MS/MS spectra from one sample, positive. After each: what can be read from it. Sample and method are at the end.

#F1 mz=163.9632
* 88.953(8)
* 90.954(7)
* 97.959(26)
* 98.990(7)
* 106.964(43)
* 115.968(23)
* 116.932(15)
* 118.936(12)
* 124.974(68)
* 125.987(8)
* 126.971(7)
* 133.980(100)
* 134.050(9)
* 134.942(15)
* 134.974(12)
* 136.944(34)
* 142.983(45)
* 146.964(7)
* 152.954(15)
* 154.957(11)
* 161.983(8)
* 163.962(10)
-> Likely inorganic or metal-containing ion. RT 1.4 min.

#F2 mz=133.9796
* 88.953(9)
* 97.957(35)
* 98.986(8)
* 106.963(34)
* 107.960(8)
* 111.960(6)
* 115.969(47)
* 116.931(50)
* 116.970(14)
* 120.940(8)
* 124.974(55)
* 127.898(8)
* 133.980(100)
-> Likely inorganic or metal-containing ion. RT 1.6 min.

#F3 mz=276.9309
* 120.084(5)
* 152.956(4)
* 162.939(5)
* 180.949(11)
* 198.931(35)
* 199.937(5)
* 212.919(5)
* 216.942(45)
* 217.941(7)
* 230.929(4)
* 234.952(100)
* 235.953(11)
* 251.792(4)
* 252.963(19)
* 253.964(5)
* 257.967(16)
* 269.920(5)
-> Likely inorganic or metal-containing ion. RT 3.6 min.

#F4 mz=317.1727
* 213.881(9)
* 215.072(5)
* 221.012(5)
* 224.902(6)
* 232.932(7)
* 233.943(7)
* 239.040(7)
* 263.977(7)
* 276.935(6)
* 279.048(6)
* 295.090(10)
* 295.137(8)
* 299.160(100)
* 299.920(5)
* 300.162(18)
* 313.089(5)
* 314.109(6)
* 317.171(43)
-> Ranked ion formulas (unconfirmed): C14H25N2O6+ (score 0.10, explains 19%). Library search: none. RT 5.0 min.

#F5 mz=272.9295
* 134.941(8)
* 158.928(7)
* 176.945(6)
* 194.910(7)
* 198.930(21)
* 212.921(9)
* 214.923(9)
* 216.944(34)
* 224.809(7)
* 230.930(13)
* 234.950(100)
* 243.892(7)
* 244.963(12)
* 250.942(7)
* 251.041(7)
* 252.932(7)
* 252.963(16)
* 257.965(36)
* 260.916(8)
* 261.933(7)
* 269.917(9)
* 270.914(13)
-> Likely inorganic or metal-containing ion. RT 6.0 min.

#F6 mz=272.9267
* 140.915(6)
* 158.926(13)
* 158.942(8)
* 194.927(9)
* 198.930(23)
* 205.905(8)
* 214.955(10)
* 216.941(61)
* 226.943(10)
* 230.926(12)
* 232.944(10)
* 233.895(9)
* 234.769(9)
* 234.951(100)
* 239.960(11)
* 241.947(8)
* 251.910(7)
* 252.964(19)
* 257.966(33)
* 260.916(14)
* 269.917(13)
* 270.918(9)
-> Likely inorganic or metal-containing ion. RT 7.1 min.

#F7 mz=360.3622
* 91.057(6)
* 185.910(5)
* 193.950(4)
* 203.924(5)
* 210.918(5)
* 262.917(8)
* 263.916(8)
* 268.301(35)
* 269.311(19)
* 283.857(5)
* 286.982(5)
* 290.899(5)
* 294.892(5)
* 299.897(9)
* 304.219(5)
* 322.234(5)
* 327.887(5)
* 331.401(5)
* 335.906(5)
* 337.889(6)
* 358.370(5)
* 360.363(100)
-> Tentatively Cetalkonium, CCCCCCCCCCCCCCCC[N+](C)(C)Cc1ccccc1 or a related isomer (C25H46N, [M]+). RT 8.8 min.

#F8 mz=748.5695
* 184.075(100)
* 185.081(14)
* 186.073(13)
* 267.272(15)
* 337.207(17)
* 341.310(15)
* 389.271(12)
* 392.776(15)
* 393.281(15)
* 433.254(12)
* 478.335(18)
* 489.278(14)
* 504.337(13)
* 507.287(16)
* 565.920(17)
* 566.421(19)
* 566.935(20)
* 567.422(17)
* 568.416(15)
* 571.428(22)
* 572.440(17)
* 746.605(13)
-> Ranked ion formulas (unconfirmed): C44H78NO8+ (score 0.17, explains 68%). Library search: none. RT 10.2 min.

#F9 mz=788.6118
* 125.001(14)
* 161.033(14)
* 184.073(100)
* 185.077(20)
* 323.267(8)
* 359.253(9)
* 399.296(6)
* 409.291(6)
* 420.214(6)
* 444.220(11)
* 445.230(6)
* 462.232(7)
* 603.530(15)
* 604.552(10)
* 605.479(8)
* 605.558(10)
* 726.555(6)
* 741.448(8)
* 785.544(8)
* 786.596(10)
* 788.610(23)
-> Likely formula C44H86NO8P ([M+H]+, ion C44H87NO8P+). Class: Glycerophospholipids. RT 10.2 min.
Assigned peaks: 125.001 C2H6O4P+; 184.073 C5H15NO4P+; 603.530 C39H71O4+; 788.610 C44H87NO8P+ precursor

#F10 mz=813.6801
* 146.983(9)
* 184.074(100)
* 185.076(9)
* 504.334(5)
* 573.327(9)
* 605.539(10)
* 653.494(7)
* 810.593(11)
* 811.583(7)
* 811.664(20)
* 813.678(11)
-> Probably SM 42:2;O2, C47H93N2O6P, as [M+H]+. RT 10.8 min.
Assigned peaks: 184.074 C5H15NO4P+; 813.678 C47H94N2O6P+ precursor

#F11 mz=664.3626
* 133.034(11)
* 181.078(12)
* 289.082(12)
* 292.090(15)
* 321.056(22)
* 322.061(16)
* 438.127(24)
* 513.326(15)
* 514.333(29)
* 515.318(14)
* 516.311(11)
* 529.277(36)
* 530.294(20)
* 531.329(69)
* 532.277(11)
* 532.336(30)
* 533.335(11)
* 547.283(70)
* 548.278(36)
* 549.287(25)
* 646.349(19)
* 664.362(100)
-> Neutral losses: H2O to 646.349. Formula: undetermined. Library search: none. RT 12.2 min.

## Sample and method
Mass spectrometer: maXis
Study design: Subgingival and supragingival biofilms from adults with chronic periodontitis were sampled before and after a sodium hypochlorite or water rinse. Metabolite profiles were measured by LC-MS/MS and related to pocket depth and treatment over three visits.
Preparation in this study: Tooth scrapings extracted with 2:1:1 methanol-acetonitrile-water, sonicated, dried, redissolved in 80% methanol; UPLC Kinetex C18, maXis Q-TOF, positive ESI, m/z 50-2000, data-dependent MS/MS.
This injection: method: C18 reversed-phase UPLC, maXis Q-TOF, positive ESI; time: baseline (visit 1); clinical group: chronic periodontitis
Data set: Periodontitis
Keywords: periodontitis
MassIVE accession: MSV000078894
